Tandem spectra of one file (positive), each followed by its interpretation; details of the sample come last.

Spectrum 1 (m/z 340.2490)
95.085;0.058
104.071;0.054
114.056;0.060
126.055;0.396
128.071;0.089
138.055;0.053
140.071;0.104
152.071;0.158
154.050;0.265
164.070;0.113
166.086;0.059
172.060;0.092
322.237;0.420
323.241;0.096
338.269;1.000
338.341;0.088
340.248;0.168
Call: Likely formula C19H33NO4 ([M+H]+, ion C19H34NO4+). Estimated probability 0.77. Elutes at 13.6 min.
Annotated peaks: 340.248 C19H34NO4+ (precursor); 322.237 C19H32NO3+ (H2O lost); 172.060 C7H10NO4+; 166.086 C9H12NO2+; 164.070 C9H10NO2+; 154.050 C7H8NO3+; 152.071 C8H10NO2+; 140.071 C7H10NO2+; 138.055 C7H8NO2+; 128.071 C6H10NO2+; 126.055 C6H8NO2+; 114.056 C5H8NO2+; 104.071 C4H10NO2+; 95.085 C7H11+

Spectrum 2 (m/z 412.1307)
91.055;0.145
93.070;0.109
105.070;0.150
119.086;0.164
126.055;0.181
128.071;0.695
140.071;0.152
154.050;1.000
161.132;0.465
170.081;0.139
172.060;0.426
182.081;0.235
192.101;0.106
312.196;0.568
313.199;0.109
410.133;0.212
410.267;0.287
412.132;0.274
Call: Small ions: 161.132 C12H17+, 126.055 C6H8NO2+, 119.086 C9H11+, 105.070 C8H9+, 93.070 C7H9+, 91.055 C7H7+. Elutes at 13.8 min.

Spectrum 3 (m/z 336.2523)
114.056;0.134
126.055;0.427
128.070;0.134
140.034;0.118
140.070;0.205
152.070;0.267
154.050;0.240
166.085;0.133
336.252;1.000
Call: Likely formula C20H33NO3 ([M+H]+, ion C20H34NO3+). Estimated probability 0.83. Elutes at 13.8 min.
Annotated peaks: 336.252 C20H34NO3+ (precursor); 166.085 C9H12NO2+; 154.050 C7H8NO3+; 152.070 C8H10NO2+; 140.070 C7H10NO2+; 140.034 C6H6NO3+; 128.070 C6H10NO2+; 126.055 C6H8NO2+; 114.056 C5H8NO2+

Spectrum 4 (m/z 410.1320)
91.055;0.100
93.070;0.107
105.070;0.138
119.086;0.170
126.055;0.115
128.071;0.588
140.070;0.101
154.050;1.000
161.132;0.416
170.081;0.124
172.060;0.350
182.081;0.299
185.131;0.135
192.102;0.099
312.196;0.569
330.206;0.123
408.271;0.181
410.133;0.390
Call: Small ions: 161.132 C12H17+, 126.055 C6H8NO2+, 119.086 C9H11+, 105.070 C8H9+, 93.070 C7H9+, 91.055 C7H7+. Elutes at 13.8 min.

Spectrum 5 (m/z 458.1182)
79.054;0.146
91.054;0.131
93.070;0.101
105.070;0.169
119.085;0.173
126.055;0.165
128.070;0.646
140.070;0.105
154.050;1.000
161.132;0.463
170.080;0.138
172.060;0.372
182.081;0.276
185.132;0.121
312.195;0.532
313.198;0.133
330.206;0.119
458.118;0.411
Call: Small ions: 161.132 C12H17+, 119.085 C9H11+, 105.070 C8H9+, 93.070 C7H9+, 91.054 C7H7+, 79.054 C6H7+. Elutes at 13.9 min.

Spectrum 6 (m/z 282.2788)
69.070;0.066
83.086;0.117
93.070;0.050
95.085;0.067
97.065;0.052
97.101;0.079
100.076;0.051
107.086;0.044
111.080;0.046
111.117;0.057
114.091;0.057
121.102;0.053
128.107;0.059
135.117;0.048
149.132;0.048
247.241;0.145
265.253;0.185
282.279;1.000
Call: A weak lead: FA 18:1 amide, C18H35NO, [M+H]+. Estimated probability 0.59. Elutes at 14.0 min.
Annotated peaks: 282.279 C18H36NO+ (precursor); 265.253 C18H33O+ (NH3 lost); 247.241 C18H31+ (H2O + NH3 lost); 149.132 C11H17+; 135.117 C10H15+; 128.107 C7H14NO+; 121.102 C9H13+; 114.091 C6H12NO+; 111.117 C8H15+; 111.080 C7H11O+; 107.086 C8H11+; 100.076 C5H10NO+; 97.101 C7H13+; 97.065 C6H9O+; 95.085 C7H11+; 93.070 C7H9+; 83.086 C6H11+; 69.070 C5H9+

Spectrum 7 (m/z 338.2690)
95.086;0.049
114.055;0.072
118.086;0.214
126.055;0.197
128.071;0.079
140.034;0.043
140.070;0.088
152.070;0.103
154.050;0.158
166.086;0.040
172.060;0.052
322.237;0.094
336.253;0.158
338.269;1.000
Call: [M+H]+ of C20H35NO3; probably CCCCCCCCCCCCCC(=O)c1c(O)c(C)n(C)c1O or a near isomer. Estimated probability 0.72. Elutes at 14.0 min.
Annotated peaks: 338.269 C20H36NO3+ (precursor); 322.237 C19H32NO3+ (CH4 lost); 166.086 C9H12NO2+; 154.050 C7H8NO3+; 152.070 C8H10NO2+; 140.070 C7H10NO2+; 140.034 C6H6NO3+; 128.071 C6H10NO2+; 126.055 C6H8NO2+; 118.086 C5H12NO2+; 114.055 C5H8NO2+; 95.086 C7H11+
Candidates for C20H35NO3 [M+H]+, with the chance of each: CCCCCCCCCCCCCC(=O)c1c(O)c(C)n(C)c1O: 0.18; CC(C)CCCCCCCCCCC(O)=C1C(=O)C(C)N(C)C1=O (in silico): 0.07; 3-(1-hydroxypentadecylidene)-1-methylpyrrolidine-2,4-dione, CCCCCCCCCCCCCCC(O)=C1C(=O)CN(C)C1=O: 0.05; CCC(C)CCCCCCCCCCC(O)=C1C(=O)CN(C)C1=O: 0.04; something else: 0.66

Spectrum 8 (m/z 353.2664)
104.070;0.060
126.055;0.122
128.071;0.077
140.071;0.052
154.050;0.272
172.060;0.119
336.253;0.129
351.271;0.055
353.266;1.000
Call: Composition C19H38NaO4+; not identified further. This ion alone may not settle the call. Elutes at 14.0 min.

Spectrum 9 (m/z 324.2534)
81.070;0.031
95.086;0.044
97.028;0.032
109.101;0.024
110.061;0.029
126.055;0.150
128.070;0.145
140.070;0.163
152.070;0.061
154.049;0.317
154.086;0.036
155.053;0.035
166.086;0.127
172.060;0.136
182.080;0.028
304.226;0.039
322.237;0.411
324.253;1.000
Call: Likely formula C19H33NO3 ([M+H]+, ion C19H34NO3+). Likely class: Pyrrolidines. Estimated probability 0.98. Elutes at 14.1 min.
Annotated peaks: 324.253 C19H34NO3+ (precursor); 182.080 C9H12NO3+; 166.086 C9H12NO2+; 154.086 C8H12NO2+; 154.049 C7H8NO3+; 152.070 C8H10NO2+; 140.070 C7H10NO2+; 128.070 C6H10NO2+; 126.055 C6H8NO2+; 110.061 C6H8NO+; 109.101 C8H13+; 97.028 C5H5O2+; 95.086 C7H11+; 81.070 C6H9+
Candidates for C19H33NO3 [M+H]+, with the chance of each: Melophlin O, CCC(C)CCCCCCCCC(O)=C1C(=O)C(C)N(C)C1=O: 0.15; Melophlin N, CC(C)CCCCCCCCCC(O)=C1C(=O)C(C)N(C)C1=O: 0.12; Melophlin C, CCCCCCCC(C)CCCC(O)=C1C(=O)C(C)N(C)C1=O: 0.09; melophlin B, CCCCCCCCC(C)CCC(O)=C1C(=O)C(C)N(C)C1=O: 0.06; something else: 0.58

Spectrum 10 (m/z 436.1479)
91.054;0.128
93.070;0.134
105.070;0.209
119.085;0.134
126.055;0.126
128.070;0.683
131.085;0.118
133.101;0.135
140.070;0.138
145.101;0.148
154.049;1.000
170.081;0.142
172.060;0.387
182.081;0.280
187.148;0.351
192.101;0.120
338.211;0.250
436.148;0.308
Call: Small ions: 145.101 C11H13+, 133.101 C10H13+, 131.085 C10H11+, 119.085 C9H11+, 105.070 C8H9+, 93.070 C7H9+, 91.054 C7H7+. Ranked ion formulas (unconfirmed): C23H22N3O6+ (score 0.49, explains 94%). Elutes at 14.1 min.

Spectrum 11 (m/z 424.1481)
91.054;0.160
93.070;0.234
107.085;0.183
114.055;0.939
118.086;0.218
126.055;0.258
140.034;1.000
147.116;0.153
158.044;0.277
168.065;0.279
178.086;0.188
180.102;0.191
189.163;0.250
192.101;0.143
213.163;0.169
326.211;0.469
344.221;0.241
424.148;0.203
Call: Small ions: 147.116 C11H15+, 140.034 C6H6NO3+, 118.086 C5H12NO2+, 114.055 C5H8NO2+, 107.085 C8H11+, 93.070 C7H9+, 91.054 C7H7+. Elutes at 14.1 min.

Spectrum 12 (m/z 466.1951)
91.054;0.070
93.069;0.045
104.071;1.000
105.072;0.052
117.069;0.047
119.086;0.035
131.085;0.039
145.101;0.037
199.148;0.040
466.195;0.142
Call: Small ions: 104.071 C4H10NO2+, 91.054 C7H7+. Ranked ion formulas (unconfirmed): C25H28N3O6+ (score 0.28, explains 92%). Elutes at 14.1 min.

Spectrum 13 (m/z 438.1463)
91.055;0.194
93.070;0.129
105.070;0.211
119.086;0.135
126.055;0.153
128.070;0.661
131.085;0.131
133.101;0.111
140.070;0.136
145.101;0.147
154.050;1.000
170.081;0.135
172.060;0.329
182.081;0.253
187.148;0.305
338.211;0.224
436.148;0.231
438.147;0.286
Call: Small ions: 145.101 C11H13+, 133.101 C10H13+, 131.085 C10H11+, 119.086 C9H11+, 105.070 C8H9+, 93.070 C7H9+, 91.055 C7H7+. Ranked ion formulas (unconfirmed): C23H24N3O4S+ (score 0.33, explains 90%). Elutes at 14.1 min.

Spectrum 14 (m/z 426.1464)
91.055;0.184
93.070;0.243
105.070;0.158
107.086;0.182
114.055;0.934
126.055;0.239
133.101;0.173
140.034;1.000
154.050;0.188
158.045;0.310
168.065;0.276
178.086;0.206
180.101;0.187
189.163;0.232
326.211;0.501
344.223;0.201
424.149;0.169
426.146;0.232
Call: Small ions: 140.034 C6H6NO3+, 133.101 C10H13+, 114.055 C5H8NO2+, 107.086 C8H11+, 105.070 C8H9+, 93.070 C7H9+, 91.055 C7H7+. Elutes at 14.2 min.

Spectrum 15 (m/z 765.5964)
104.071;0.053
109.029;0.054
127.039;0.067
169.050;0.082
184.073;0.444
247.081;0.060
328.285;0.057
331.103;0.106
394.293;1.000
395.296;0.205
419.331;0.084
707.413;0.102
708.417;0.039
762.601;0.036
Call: Small ions: 109.029 C6H5O2+, 104.071 C4H10NO2+. Elutes at 14.2 min.

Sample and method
Source: Melophlus (sponge)
Extract: dichloromethane-methanol (1:1)
Material: frozen sponge tissue
Method: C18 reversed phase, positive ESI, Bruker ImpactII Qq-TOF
Setting: Guam
Project: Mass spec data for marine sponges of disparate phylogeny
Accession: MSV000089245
